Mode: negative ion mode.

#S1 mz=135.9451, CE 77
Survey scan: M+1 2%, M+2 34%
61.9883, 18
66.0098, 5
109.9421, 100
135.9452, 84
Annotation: Likely inorganic or metal-containing ion. It comes off at 3.3 min.

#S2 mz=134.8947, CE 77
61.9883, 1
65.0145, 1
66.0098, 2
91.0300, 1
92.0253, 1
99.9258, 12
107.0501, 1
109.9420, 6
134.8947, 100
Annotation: Unassigned. It comes off at 3.3 min.

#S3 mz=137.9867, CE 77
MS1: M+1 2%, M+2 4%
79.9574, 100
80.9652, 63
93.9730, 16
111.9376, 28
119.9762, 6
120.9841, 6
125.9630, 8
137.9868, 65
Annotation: Tentatively 2-nitrosoethanesulfonic acid, O=NCCS(=O)(=O)O (C2H5NO4S, [M-H]-). Likely class: Organic sulfonic acids and derivatives. It comes off at 3.3 min.
Possible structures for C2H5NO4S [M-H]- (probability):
- 2-nitrosoethanesulfonic acid, O=NCCS(=O)(=O)O (52%)
- none of these (48%)
Peaks:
- 137.9868: precursor
- 119.9762: C2H2NO3S-
- 80.9652: HO3S-

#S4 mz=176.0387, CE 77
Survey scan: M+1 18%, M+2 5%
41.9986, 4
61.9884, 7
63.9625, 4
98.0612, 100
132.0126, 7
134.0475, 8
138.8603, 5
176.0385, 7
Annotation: Composition C6H10NO3S-; not identified further. This scan alone may not settle the call. It comes off at 3.3 min.
Peaks:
- 176.0385: precursor
- 132.0126: C4H6NO2S-
- 98.0612: C5H8NO-
- 41.9986: CNO-

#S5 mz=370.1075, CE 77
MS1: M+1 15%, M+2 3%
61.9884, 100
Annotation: Best ion formula, uncertain: C15H20N3O6S-. It comes off at 3.3 min.

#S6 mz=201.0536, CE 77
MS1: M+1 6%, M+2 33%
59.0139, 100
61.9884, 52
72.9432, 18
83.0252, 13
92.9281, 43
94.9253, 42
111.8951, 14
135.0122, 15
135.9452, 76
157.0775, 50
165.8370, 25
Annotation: By mass alone: 83.0252 C3H3N2O-, 59.0139 C2H3O2-. It comes off at 3.3 min.

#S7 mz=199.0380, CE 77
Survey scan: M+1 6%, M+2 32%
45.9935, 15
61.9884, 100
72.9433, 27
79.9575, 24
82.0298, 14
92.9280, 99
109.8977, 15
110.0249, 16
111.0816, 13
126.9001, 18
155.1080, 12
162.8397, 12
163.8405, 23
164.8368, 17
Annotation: Likely inorganic or metal-containing ion. It comes off at 3.3 min.

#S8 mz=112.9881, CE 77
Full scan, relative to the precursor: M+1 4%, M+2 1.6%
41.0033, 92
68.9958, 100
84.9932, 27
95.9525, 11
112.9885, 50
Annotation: C4HO4-; most likely C4H2O4 as [M-H]-. No structure assigned. It comes off at 3.3 min.
Possible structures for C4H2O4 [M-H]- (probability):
- 1,4-dioxine-2,3-dione, O=c1occoc1=O (12%)
- O=C1C=C(O)OC1=O (in silico) (9%)
- 4-hydroxyfuran-2,3-dione, O=C1OC=C(O)C1=O (9%)
- none of these (70%)
Peaks:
- 112.9885: precursor
- 84.9932: C3HO3-
- 41.0033: C2HO-

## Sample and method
Organism: Mus musculus
MS platform: Thermo orbitrap exploris 240
Genotype: control (empty vector)
Treatment: unlabeled BCAA
Material: differentiated brown adipocytes
Run details: chromatography: HILIC; ACQUITY UPLC BEH Amide (100 × 2.1mm, 1.7um)
Data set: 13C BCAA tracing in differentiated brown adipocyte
